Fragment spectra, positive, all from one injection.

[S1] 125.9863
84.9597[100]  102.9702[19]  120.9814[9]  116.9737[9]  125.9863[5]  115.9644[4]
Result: Probably not a sample metabolite as such: calcium adduct ion, CaC3H4NO2+. RT 890 s.

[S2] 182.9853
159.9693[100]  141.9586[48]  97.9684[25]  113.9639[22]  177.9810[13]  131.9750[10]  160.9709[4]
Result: Reads as inorganic or metal-containing ion. RT 891 s.

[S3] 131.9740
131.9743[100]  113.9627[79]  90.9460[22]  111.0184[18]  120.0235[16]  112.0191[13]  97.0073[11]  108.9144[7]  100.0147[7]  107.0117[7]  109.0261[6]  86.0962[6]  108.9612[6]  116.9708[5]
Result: Reads as inorganic or metal-containing ion. RT 893 s.

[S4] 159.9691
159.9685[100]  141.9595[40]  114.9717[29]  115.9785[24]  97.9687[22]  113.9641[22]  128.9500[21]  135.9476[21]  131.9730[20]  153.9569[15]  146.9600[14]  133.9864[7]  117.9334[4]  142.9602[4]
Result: Reads as inorganic or metal-containing ion. RT 894 s.

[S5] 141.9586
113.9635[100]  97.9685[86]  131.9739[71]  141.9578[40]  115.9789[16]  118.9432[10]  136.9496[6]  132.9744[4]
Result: Reads as inorganic or metal-containing ion. RT 894 s.

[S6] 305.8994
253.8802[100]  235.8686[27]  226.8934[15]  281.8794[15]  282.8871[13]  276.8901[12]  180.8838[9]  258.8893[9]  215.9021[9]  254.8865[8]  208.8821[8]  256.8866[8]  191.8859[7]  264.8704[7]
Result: Reads as inorganic or metal-containing ion. A better scan would help confirm this. RT 898 s.

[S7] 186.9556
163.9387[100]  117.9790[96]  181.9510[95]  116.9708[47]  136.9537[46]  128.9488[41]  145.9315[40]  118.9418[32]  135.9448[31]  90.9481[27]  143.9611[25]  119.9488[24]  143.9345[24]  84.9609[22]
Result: Reads as inorganic or metal-containing ion. RT 898 s.

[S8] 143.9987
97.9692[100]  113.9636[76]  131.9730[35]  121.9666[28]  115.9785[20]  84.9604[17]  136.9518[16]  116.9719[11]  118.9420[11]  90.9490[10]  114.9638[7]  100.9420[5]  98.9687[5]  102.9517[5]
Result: Reads as inorganic or metal-containing ion. RT 899 s.

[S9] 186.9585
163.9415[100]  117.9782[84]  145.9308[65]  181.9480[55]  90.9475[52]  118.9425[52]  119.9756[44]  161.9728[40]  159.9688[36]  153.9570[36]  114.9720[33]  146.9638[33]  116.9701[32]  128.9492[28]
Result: Reads as inorganic or metal-containing ion. A better scan would help confirm this. RT 901 s.

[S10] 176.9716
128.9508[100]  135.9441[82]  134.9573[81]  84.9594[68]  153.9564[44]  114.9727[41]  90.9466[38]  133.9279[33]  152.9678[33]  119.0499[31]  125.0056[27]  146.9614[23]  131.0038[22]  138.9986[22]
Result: Losses from the precursor: CH2O to 146.9614. RT 902 s.

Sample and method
Sample origin: Mus musculus
MS platform: maXis
Sample metadata: health: autism spectrum disorder model
Data set: CalTech murine model autism study 1st set
Keywords: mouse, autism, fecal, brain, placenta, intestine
